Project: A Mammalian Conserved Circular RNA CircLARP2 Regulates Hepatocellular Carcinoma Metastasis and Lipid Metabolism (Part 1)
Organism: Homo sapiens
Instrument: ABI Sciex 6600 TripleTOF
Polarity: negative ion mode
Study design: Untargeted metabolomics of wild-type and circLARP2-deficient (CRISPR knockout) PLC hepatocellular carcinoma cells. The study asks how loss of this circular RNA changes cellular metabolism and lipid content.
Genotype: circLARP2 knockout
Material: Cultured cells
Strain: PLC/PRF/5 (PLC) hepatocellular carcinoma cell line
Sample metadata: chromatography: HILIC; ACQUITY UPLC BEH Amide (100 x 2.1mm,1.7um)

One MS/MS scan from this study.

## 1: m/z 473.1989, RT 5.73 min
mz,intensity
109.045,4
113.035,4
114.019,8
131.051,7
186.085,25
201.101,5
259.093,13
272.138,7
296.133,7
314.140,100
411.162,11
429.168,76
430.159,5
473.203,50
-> Small ions: 114.019 C4H4NO3-.
